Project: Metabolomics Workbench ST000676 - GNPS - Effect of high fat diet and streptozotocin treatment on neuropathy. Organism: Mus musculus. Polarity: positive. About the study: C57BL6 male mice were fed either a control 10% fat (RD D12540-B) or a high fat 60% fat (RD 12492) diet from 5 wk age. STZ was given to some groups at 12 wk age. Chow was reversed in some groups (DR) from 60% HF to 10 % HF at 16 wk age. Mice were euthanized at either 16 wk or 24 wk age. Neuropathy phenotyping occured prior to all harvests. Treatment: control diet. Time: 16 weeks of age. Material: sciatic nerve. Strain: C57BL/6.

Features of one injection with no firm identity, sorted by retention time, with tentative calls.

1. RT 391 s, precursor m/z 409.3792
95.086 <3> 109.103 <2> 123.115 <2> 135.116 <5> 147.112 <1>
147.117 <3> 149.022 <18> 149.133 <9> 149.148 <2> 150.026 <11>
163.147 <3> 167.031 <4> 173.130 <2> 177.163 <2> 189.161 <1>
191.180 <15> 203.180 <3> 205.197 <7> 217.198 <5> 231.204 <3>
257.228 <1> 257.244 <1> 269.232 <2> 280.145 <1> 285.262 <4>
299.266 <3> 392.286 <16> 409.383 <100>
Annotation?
Best ion formula, uncertain: C30H49+. This scan alone may not settle the call.

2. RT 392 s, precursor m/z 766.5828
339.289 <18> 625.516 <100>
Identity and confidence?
A weak lead: HexCer 36:1;O3, C42H81NO9, [M+Na]+. This ion alone may not settle the call. Estimated probability 0.56.

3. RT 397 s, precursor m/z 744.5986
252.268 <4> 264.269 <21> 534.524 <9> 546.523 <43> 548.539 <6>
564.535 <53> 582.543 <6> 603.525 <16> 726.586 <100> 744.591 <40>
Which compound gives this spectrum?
Losses from the precursor: H2O to 726.586, C6H12O6 to 564.535. A weak lead: HexCer 36:1;O3, C42H81NO9, [M+H]+. Estimated probability 0.54.

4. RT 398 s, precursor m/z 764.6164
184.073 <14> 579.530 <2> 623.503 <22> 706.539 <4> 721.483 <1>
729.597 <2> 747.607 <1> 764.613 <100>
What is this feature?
Main product ions: 706.539 C38H77NO8P+, 623.503 C34H72O7P+, 579.530 C37H71O4+, 184.073 C5H15NO4P+. A weak lead: PC O-34:0;O, C42H86NO8P, [M+H]+. Estimated probability 0.62.

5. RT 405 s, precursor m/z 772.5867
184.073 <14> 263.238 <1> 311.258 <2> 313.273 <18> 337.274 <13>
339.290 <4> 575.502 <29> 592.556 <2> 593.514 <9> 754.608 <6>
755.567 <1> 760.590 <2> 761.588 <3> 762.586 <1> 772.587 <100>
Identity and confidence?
Best ion formula, uncertain: C43H83NO8P+. This scan alone may not settle the call. Estimated probability 0.69.

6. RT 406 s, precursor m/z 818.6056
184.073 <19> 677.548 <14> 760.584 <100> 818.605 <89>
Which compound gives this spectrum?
Best ion formula, uncertain: C48H85NO7P+.

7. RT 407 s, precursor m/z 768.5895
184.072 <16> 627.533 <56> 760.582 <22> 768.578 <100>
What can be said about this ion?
Best ion formula, uncertain: C44H83NO7P+. Estimated probability 0.75.

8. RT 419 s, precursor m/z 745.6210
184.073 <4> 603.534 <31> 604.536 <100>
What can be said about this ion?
Best ion formula, uncertain: C42H86N2O6P+.

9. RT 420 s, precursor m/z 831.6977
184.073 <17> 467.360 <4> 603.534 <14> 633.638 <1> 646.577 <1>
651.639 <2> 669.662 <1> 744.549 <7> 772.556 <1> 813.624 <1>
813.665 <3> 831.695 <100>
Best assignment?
Losses from the precursor: C6H12O6 to 651.639. Best ion formula, uncertain: C47H96N2O7P+. Estimated probability 0.63.

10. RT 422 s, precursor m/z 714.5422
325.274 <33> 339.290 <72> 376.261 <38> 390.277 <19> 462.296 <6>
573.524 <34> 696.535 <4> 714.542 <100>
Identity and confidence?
Losses from the precursor: C2H8NO4P to 573.524. Main product ions: 573.524 C38H69O3+, 462.296 C23H45NO6P+, 339.290 C21H39O3+, 325.274 C20H37O3+. Best ion formula, uncertain: C40H77NO7P+.

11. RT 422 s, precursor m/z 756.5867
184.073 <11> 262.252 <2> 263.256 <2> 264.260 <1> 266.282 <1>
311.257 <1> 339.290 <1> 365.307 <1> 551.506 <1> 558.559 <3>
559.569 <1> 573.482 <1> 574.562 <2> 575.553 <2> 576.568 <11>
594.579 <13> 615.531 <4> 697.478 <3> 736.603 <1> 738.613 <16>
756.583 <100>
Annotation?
Fragments: 615.531 C40H71O4+, 594.579 C38H76NO3+, 576.568 C38H74NO2+, 558.559 C38H72NO+, 262.252 C18H32N+, 184.073 C5H15NO4P+. Best ion formula, uncertain: C43H83NO7P+. Estimated probability 0.54.

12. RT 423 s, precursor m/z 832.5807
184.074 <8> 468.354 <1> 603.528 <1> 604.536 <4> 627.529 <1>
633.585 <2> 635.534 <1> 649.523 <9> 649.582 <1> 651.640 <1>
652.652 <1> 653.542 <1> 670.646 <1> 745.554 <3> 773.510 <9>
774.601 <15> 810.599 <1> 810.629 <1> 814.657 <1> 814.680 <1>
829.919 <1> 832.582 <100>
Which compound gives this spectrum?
Losses from the precursor: C3H9N to 773.510. Best ion formula, uncertain: C46H84NNaO8P+. Class: Glycerophospholipids. This scan alone may not settle the call. Estimated probability 0.79.

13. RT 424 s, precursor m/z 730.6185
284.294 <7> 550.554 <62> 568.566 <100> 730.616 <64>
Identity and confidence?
Losses from the precursor: C6H10O5 to 568.566, C6H12O6 to 550.554. Probably HexCer 36:0;O2, C42H83NO8, as [M+H]+. Estimated probability 0.81.

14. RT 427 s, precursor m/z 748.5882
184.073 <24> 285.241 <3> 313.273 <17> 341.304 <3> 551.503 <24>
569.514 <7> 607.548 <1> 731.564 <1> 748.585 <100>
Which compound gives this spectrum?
Ranked ion formulas (unconfirmed): C48H78NO5+ (93% of fragment height). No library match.

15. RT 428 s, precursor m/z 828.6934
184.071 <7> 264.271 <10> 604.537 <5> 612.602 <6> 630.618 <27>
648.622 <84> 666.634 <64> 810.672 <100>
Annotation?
Composition C48H94NO9+; not identified further. Estimated probability 0.98.

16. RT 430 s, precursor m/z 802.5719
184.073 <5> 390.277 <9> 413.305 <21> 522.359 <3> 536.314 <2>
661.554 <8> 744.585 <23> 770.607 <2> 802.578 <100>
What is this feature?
Losses from the precursor: C2H8NO4P to 661.554. Fragments: 536.314 C29H47NO6P+, 184.073 C5H15NO4P+. Composition C47H81NO7P+; not identified further. Class: Glycerophospholipids. Estimated probability 0.98.

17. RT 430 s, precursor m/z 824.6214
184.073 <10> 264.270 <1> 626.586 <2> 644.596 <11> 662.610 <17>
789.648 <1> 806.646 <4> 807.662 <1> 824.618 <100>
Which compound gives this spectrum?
Assigned ions: 662.610 C42H80NO4+, 644.596 C42H78NO3+, 626.586 C42H76NO2+, 184.073 C5H15NO4P+. C47H87NO8P+; most likely C47H86NO8P as [M+H]+. No structure assigned. Estimated probability 0.87.

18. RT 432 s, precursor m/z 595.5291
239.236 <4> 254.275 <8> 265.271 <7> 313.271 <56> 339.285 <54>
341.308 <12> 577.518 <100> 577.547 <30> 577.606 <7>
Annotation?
Losses from the precursor: H2O to 577.518. Main product ions: 577.518 C37H69O4+, 239.236 C16H31O+. Best ion formula, uncertain: C37H71O5+.

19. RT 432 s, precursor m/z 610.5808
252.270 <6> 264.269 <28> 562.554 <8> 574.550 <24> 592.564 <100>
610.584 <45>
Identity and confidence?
No confident formula. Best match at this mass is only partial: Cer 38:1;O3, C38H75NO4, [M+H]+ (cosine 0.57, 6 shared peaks).
